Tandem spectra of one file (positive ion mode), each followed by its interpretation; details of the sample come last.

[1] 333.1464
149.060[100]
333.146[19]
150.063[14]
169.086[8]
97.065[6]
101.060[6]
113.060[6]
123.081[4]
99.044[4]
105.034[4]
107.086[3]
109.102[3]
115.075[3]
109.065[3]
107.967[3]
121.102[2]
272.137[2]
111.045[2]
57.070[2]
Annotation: C20H22NaO3+; most likely C20H22O3 as [M+Na]+. No structure assigned. This ion alone may not settle the call. Estimated probability 0.74. Retention time: 6.5 min.
Peak assignments: 333.146: C20H22NaO3+ (precursor); 169.086: C9H13O3+ loss of C11H9Na; 149.060: C9H9O2+ loss of C11H13NaO; 113.060: C6H9O2+; 101.060: C5H9O2+; 97.065: C6H9O+

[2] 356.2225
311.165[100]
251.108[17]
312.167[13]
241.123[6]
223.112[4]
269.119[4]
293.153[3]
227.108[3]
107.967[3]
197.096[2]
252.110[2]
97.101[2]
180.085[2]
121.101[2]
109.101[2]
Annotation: Candidate ion formulas, none certain: C22H30NO3+ (63% of fragment height). The first would be C22H29NO3 as [M+H]+. Under C22H30NO3+: assigned ions: 311.165 C20H23O3+, 241.123 C16H17O2+, 223.112 C16H15O+. Precursor loses C2H7N to 311.165. Retention time: 6.5 min.

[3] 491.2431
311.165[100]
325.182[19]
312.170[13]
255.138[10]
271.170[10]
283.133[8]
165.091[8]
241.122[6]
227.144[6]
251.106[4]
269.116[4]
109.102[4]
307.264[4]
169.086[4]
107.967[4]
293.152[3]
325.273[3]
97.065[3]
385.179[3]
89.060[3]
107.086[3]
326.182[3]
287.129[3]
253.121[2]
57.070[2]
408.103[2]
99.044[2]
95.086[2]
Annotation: Ion formula probably C30H35O6+. A better scan would help confirm this. Estimated probability 0.73. Retention time: 6.6 min.
Candidates for C30H34O6 [M+H]+, with the chance of each: di-O-allylmangostin, C=CCOc1cc2oc3cc(OCC=C)c(OC)c(CC=C(C)C)c3c(=O)c2c(O)c1CC=C(C)C: 29%; other: 71%
Peak assignments: 325.182: C21H25O3+ loss of C9H10O3; 311.165: C20H23O3+ loss of C10H12O3; 283.133: C18H19O3+; 271.170: C18H23O2+; 255.138: C17H19O2+; 251.106: C17H15O2+; 241.122: C16H17O2+; 227.144: C16H19O+; 165.091: C10H13O2+

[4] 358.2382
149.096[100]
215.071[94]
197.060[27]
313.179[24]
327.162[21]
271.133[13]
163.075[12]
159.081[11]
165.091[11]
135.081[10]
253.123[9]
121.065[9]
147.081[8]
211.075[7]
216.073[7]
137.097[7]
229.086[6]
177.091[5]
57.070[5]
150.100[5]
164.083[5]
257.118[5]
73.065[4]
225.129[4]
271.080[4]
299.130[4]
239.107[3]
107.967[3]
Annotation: Ion formula probably C22H32NO3+. Estimated probability 0.68. Retention time: 6.7 min.
Peak assignments: 271.133: C17H19O3+ loss of C5H13N; 257.118: C16H17O3+ loss of C6H15N; 229.086: C14H13O3+ loss of C8H19N; 225.129: C16H17O+ loss of C6H15NO2; 215.071: C13H11O3+ loss of C9H21N; 177.091: C11H13O2+ loss of C11H19NO; 165.091: C10H13O2+ loss of C12H19NO; 163.075: C10H11O2+ loss of C12H21NO; 159.081: C11H11O+ loss of C11H21NO2; 149.096: C10H13O+; 147.081: C10H11O+; 137.097: C9H13O+; 135.081: C9H11O+; 121.065: C8H9O+; 73.065: C4H9O+; 57.070: C4H9+

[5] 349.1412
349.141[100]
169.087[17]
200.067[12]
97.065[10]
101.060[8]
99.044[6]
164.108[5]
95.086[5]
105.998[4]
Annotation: Ion formula probably C20H22NaO4+. This ion alone may not settle the call. Estimated probability 0.90. Retention time: 6.7 min.
Peak assignments: 349.141: C20H22NaO4+ (precursor); 169.087: C9H13O3+ loss of C11H9NaO; 101.060: C5H9O2+; 99.044: C5H7O2+; 97.065: C6H9O+; 95.086: C7H11+

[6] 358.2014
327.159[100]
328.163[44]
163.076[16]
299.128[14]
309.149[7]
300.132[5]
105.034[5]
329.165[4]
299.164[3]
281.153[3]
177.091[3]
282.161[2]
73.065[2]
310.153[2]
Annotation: Ion formula probably C21H28NO4+. Estimated probability 0.62. Retention time: 6.7 min.
Peak assignments: 327.159: C20H23O4+ loss of CH5N; 309.149: C20H21O3+ loss of CH7NO; 299.128: C18H19O4+ loss of C3H9N; 163.076: C10H11O2+ loss of C11H17NO2; 105.034: C7H5O+

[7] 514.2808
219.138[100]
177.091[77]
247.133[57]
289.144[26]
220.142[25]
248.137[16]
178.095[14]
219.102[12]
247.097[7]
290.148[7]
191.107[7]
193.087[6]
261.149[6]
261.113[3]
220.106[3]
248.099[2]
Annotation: Ion formula probably C29H40NO7+. Estimated probability 0.60. Retention time: 6.8 min.
Candidates for C29H36O7 [M+NH4]+, with the chance of each: CCCc1c(OCCCOc2ccc(C(C)=O)c(O)c2CC2CC2)ccc2c1OC(C(=O)OC)CC2: 4%; C=CCc1c(OCCCOc2ccc3c(c2CCC)OC(C(=O)OC)CC3)ccc(C(C)=O)c1OC: 4%; CCCc1c(OCCCOc2ccc(C(C)=O)c(OC)c2CC2CC2)ccc2c1OC(C(=O)O)CC2: 3%; other: 89%
Peak assignments: 289.144: C17H21O4+; 261.149: C16H21O3+; 247.133: C15H19O3+; 247.097: C14H15O4+; 219.138: C14H19O2+; 219.102: C13H15O3+; 193.087: C11H13O3+; 191.107: C12H15O2+; 177.091: C11H13O2+

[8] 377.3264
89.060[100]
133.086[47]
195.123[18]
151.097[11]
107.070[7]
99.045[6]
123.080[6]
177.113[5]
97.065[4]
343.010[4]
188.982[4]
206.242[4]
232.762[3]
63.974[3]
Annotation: [M+H]+ of C21H44O5; a weak lead is 2-[2-[2-(2-tridecoxyethoxy)ethoxy]ethoxy]ethanol, CCCCCCCCCCCCCOCCOCCOCCOCCO or something close to it. Estimated probability 0.51. Retention time: 6.8 min.
Candidates for C21H44O5 [M+H]+, with the chance of each: 2-[2-[2-(2-tridecoxyethoxy)ethoxy]ethoxy]ethanol, CCCCCCCCCCCCCOCCOCCOCCOCCO: 42%; other: 58%
Peak assignments: 195.123: C8H19O5+ loss of C13H26; 151.097: C6H15O4+; 107.070: C4H11O3+; 99.045: C5H7O2+; 97.065: C6H9O+

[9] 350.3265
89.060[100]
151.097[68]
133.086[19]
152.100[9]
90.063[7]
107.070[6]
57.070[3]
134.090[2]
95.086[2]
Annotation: [M+NH4]+ of C19H40O4; a weak lead is 2-[2-(2-tridecoxyethoxy)ethoxy]ethanol, CCCCCCCCCCCCCOCCOCCOCCO or something close to it. Class: Organooxygen compounds. Estimated probability 0.57. Retention time: 6.8 min.
Candidates for C19H40O4 [M+NH4]+, with the chance of each: 2-[2-(2-tridecoxyethoxy)ethoxy]ethanol, CCCCCCCCCCCCCOCCOCCOCCO: 57%; 2-[2-[2-(11-methyldodecoxy)ethoxy]ethoxy]ethanol, CC(C)CCCCCCCCCCOCCOCCOCCO: 7%; other: 36%
Peak assignments: 151.097: C6H15O4+ loss of C13H29N; 107.070: C4H11O3+

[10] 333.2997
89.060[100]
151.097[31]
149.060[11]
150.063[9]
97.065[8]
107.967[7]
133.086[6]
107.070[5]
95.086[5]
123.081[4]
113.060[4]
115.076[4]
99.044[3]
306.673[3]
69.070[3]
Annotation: [M+H]+ of C19H40O4; a weak lead is 2-[2-(2-tridecoxyethoxy)ethoxy]ethanol, CCCCCCCCCCCCCOCCOCCOCCO or something close to it. Estimated probability 0.67. Retention time: 6.8 min.
Candidates for C19H40O4 [M+H]+, with the chance of each: 2-[2-(2-tridecoxyethoxy)ethoxy]ethanol, CCCCCCCCCCCCCOCCOCCOCCO: 67%; 2-[2-[2-(11-methyldodecoxy)ethoxy]ethoxy]ethanol, CC(C)CCCCCCCCCCOCCOCCOCCO: 3%; other: 30%
Peak assignments: 151.097: C6H15O4+ loss of C13H26; 113.060: C6H9O2+; 107.070: C4H11O3+; 97.065: C6H9O+; 95.086: C7H11+

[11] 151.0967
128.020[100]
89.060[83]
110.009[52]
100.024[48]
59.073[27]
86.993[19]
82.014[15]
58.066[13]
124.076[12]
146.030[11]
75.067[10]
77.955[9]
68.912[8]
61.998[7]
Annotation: Ion formula C6H15O4+; adduct and structure open. Much of the strong signal is not assigned to this ion. Retention time: 6.8 min.

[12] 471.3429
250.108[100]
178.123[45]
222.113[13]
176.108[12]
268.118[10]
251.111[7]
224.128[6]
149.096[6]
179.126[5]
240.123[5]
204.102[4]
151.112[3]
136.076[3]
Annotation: Ion formula probably C25H47N2O6+. This ion alone may not settle the call. Estimated probability 0.72. Retention time: 6.9 min.
Peak assignments: 250.108: C13H16NO4+; 240.123: C12H18NO4+; 224.128: C12H18NO3+; 222.113: C12H16NO3+; 178.123: C11H16NO+; 176.108: C11H14NO+; 149.096: C10H13O+

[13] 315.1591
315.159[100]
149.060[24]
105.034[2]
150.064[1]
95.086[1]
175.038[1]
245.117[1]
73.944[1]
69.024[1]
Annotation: Ion formula probably C19H23O4+. Estimated probability 0.58. Retention time: 7.0 min.
Peak assignments: 315.159: C19H23O4+ (precursor); 245.117: C15H17O3+ loss of C4H6O; 149.060: C9H9O2+ loss of C10H14O2; 105.034: C7H5O+; 95.086: C7H11+

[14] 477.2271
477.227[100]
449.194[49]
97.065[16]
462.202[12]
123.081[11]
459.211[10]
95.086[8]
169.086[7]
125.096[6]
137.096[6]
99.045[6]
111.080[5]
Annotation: Fragments with one fitting formula: 137.096 C9H13O+, 111.080 C7H11O+, 99.045 C5H7O2+, 97.065 C6H9O+, 95.086 C7H11+. Retention time: 7.1 min.

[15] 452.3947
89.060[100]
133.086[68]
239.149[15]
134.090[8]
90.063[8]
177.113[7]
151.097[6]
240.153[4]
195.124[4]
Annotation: [M+NH4]+ of C24H50O6; probably CCCCCCCCCCCCCCOCCOCCOCCOCCOCCO or a near isomer. Estimated probability 0.73. Retention time: 7.1 min.
Candidates for C24H50O6 [M+NH4]+, with the chance of each: CCCCCCCCCCCCCCOCCOCCOCCOCCOCCO: 73%; other: 27%
Peak assignments: 239.149: C10H23O6+; 151.097: C6H15O4+

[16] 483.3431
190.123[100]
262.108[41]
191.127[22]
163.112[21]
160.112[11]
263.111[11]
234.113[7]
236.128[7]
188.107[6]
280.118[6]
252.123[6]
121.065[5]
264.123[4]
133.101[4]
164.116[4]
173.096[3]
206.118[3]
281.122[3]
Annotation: Ion formula probably C26H47N2O6+. This ion alone may not settle the call. Estimated probability 0.74. Retention time: 7.1 min.
Peak assignments: 264.123: C14H18NO4+; 262.108: C14H16NO4+; 252.123: C13H18NO4+; 236.128: C13H18NO3+; 234.113: C13H16NO3+; 190.123: C12H16NO+; 188.107: C12H14NO+; 163.112: C11H15O+; 160.112: C11H14N+; 121.065: C8H9O+

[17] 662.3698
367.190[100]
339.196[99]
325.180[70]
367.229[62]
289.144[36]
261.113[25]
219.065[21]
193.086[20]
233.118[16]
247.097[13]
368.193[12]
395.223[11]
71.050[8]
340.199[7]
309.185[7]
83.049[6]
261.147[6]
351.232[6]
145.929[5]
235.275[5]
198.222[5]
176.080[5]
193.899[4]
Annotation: Candidate ion formulas, none certain: C39H52NO8+ (88% of fragment height). Under C39H52NO8+: fragment formulas: 395.223 C25H31O4+, 367.229 C24H31O3+, 367.190 C23H27O4+, 351.232 C24H31O2+, 339.196 C22H27O3+, 325.180 C21H25O3+, 309.185 C21H25O2+, 289.144 C17H21O4+, 261.113 C15H17O4+, 247.097 C14H15O4+, 233.118 C14H17O3+, 219.065 C12H11O4+, 198.222 C13H28N+, 193.086 C11H13O3+, 83.049 C5H7O+, 71.050 C4H7O+. Retention time: 7.1 min.

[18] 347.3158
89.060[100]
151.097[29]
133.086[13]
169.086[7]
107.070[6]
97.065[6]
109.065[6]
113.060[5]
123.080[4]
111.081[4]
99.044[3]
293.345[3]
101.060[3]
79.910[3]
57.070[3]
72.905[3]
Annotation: [M+H]+ of C20H42O4; a weak lead is 2-[2-(2-tetradecoxyethoxy)ethoxy]ethanol, CCCCCCCCCCCCCCOCCOCCOCCO or something close to it. Class: Organooxygen compounds. Estimated probability 0.56. Retention time: 7.1 min.
Candidates for C20H42O4 [M+H]+, with the chance of each: 2-[2-(2-tetradecoxyethoxy)ethoxy]ethanol, CCCCCCCCCCCCCCOCCOCCOCCO: 56%; other: 44%
Peak assignments: 151.097: C6H15O4+ loss of C14H28; 113.060: C6H9O2+; 111.081: C7H11O+; 109.065: C7H9O+; 107.070: C4H11O3+; 97.065: C6H9O+

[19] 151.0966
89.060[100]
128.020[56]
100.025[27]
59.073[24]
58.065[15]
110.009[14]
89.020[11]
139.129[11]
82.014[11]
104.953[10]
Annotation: [M+H]+ of C6H14O4, probably Triethylene glycol, OCCOCCOCCO. Much of the strong signal is not assigned to this ion. Retention time: 7.1 min.

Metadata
Source: Homo sapiens
Mass spectrometer: Q Exactive
Study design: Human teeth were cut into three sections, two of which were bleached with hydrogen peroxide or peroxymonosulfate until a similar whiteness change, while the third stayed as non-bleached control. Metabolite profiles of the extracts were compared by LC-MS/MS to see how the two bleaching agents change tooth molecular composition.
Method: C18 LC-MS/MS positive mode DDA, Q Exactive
Material: tooth crown (enamel and dentin)
Treatment: peroxymonosulfate bleaching
Study: phase 3 300 human teeth samples
